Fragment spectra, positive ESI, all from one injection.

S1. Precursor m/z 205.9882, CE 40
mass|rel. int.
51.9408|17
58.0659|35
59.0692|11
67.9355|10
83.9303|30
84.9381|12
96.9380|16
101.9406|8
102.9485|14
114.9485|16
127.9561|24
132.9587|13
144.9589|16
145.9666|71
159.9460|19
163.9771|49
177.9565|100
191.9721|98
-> Reads as inorganic or metal-containing ion. It comes off at 0.6 min.

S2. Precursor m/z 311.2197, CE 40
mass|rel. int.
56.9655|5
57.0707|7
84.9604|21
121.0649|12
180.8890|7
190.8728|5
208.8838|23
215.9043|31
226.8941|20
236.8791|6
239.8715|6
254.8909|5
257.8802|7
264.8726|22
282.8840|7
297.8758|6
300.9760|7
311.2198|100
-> Best ion formula, uncertain: C16H32NaO4+. This ion alone may not settle the call. The spectrum may be mixed. It comes off at 0.5 min.

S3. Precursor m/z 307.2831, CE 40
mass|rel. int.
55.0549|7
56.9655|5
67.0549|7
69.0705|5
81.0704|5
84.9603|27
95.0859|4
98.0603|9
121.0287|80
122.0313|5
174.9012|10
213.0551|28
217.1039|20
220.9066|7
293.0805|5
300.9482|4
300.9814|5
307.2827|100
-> By mass alone: 98.0603 C5H8NO+, 95.0859 C7H11+, 81.0704 C6H9+, 69.0705 C5H9+, 67.0549 C5H7+, 55.0549 C4H7+. No formula scored well. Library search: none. The spectrum may be mixed. It comes off at 0.5 min.

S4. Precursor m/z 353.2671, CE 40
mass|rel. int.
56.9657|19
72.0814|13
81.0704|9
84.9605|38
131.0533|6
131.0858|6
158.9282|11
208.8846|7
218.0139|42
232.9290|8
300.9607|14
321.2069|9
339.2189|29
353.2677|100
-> Best ion formula, uncertain: C19H38NaO4+. This ion alone may not settle the call. Some main peaks are unassigned, so the spectrum may be mixed. It comes off at 0.5 min.

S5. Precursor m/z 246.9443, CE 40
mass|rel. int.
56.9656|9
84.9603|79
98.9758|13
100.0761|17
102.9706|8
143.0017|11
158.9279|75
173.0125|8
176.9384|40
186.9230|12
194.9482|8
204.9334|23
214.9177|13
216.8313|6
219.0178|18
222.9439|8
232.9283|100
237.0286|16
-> Reads as inorganic or metal-containing ion. It comes off at 0.5 min.

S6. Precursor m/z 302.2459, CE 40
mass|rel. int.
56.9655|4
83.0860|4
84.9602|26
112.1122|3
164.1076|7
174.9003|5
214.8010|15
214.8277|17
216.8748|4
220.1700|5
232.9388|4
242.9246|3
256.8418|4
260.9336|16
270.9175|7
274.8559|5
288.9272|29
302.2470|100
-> Best ion formula, uncertain: C18H33NNaO+. This ion alone may not settle the call. It comes off at 0.5 min.

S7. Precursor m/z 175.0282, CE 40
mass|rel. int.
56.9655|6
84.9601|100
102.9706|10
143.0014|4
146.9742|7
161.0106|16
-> Reads as inorganic or metal-containing ion. It comes off at 0.6 min.

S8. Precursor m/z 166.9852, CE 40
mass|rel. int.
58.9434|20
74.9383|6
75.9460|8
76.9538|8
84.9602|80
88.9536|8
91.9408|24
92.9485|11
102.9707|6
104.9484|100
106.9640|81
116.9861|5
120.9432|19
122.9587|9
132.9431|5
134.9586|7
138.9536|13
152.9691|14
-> Reads as inorganic or metal-containing ion. It comes off at 0.6 min.

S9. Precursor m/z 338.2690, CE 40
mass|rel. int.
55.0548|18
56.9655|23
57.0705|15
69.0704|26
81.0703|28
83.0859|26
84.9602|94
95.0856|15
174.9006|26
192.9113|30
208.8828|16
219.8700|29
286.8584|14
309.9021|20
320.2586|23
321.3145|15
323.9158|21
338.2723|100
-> By mass alone: 95.0856 C7H11+, 83.0859 C6H11+, 81.0703 C6H9+, 69.0704 C5H9+, 57.0705 C4H9+, 55.0548 C4H7+. No formula scored well. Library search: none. The spectrum may be mixed. It comes off at 0.5 min.

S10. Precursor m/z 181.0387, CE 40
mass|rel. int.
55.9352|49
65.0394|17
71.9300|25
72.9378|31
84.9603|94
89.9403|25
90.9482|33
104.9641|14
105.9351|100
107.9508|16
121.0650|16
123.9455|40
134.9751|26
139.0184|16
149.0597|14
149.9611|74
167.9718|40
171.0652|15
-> Reads as metal adduct ion. The spectrum may be mixed. It comes off at 0.6 min.

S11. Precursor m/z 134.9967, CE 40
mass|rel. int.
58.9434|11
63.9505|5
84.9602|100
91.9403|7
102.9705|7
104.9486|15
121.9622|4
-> Reads as inorganic or metal-containing ion. It comes off at 0.6 min.

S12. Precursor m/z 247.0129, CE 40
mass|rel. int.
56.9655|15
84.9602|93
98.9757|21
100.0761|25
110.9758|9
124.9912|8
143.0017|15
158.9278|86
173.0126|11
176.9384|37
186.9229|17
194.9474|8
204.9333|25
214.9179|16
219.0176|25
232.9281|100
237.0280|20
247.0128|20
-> Reads as inorganic or metal-containing ion. The spectrum may be mixed. It comes off at 0.6 min.

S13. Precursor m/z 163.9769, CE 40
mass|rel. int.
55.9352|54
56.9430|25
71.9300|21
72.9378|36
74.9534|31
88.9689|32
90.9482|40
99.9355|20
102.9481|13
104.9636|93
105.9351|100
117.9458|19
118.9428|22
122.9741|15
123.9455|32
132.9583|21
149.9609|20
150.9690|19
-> Reads as inorganic or metal-containing ion. It comes off at 0.6 min.

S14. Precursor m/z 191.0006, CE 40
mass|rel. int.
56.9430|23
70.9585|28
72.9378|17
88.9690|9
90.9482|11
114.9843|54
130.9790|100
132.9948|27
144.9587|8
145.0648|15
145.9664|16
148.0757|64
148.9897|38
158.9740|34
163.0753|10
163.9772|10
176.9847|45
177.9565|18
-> Reads as inorganic or metal-containing ion. The spectrum may be mixed. It comes off at 0.6 min.

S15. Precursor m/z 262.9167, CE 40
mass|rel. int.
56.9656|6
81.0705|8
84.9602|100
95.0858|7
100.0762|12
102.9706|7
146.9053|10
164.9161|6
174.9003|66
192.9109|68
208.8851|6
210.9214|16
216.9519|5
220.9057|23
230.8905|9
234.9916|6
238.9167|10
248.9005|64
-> Reads as inorganic or metal-containing ion. It comes off at 0.5 min.

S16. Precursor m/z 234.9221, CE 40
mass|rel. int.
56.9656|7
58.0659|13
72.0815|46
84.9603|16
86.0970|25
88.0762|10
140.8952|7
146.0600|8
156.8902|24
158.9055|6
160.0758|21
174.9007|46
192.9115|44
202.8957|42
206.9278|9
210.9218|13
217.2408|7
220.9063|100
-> Reads as inorganic or metal-containing ion. The spectrum may be mixed. It comes off at 0.5 min.

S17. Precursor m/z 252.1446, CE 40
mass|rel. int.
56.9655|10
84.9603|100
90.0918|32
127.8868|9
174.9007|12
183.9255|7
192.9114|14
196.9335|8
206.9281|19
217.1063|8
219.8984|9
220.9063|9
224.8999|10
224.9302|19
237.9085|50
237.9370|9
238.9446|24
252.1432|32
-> Losses from the precursor: C6H10O5 to 90.0918. By mass alone: 90.0918 C4H12NO+. No formula scored well. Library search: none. The spectrum may be mixed. It comes off at 0.5 min.

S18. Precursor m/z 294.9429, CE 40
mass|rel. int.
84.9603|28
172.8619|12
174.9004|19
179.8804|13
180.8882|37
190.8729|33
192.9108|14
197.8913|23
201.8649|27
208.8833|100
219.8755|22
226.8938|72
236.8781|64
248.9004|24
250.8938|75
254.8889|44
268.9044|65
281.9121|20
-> Reads as inorganic or metal-containing ion. The spectrum may be mixed. It comes off at 0.6 min.

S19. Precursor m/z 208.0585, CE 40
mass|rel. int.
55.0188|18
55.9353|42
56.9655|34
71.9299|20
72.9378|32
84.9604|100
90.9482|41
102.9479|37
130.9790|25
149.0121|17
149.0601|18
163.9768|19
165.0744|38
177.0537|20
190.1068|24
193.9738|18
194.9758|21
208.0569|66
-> No formula scored well. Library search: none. The spectrum may be mixed. It comes off at 0.5 min.

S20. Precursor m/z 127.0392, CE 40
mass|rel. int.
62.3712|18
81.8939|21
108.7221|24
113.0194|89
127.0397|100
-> Best ion formula, uncertain: C6H7O3+. This ion alone may not settle the call. Some main peaks are unassigned, so the spectrum may be mixed. It comes off at 0.5 min.

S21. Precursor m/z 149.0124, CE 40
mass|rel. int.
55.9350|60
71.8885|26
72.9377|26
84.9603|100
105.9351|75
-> Reads as inorganic or metal-containing ion. It comes off at 0.6 min.

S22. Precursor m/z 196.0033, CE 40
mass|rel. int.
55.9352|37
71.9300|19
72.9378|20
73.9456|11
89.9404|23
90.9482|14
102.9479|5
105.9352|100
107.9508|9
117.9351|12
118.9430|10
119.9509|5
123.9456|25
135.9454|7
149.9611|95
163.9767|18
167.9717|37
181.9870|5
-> Reads as inorganic or metal-containing ion. It comes off at 0.6 min.

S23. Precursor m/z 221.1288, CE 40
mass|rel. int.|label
58.0658|25|C3H8N+
74.0607|1|C3H8NO+
148.0758|2|C9H10NO+
160.0760|2|C10H10NO+
174.9004|1|
192.9109|1|
221.1283|100|C12H17N2O2+ precursor
-> Tentatively O=c1cccc2n1CC1CC2CN(CO)C1 or a related isomer (C12H16N2O2, [M+H]+). It comes off at 0.6 min.
Structure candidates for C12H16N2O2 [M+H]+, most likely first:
  O=c1cccc2n1CC1CC2CN(CO)C1 0.39
  CN1CC2CC(C1)C(O)n1c2cccc1=O 0.06
  not listed 0.55

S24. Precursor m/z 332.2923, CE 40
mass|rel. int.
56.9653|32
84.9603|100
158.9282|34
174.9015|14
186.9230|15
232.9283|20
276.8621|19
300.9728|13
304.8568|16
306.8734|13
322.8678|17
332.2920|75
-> Best ion formula, uncertain: C20H39NNaO+. This ion alone may not settle the call. Some main peaks are unassigned, so the spectrum may be mixed. It comes off at 0.5 min.

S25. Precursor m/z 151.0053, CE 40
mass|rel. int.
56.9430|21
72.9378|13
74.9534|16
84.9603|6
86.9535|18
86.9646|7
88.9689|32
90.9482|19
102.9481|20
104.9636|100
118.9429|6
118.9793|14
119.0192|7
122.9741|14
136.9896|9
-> Reads as inorganic or metal-containing ion. It comes off at 0.5 min.

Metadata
Organism: Triticum aestivum
MS platform: Thermo Q Exactive HF-X Orbitrap
Strain: Zhoumai 22
Method: positive polarity, C18
Extract: 80% methanol
Material: grain
Run details: cultivar: ZM22; sample source: wheat grains
Project: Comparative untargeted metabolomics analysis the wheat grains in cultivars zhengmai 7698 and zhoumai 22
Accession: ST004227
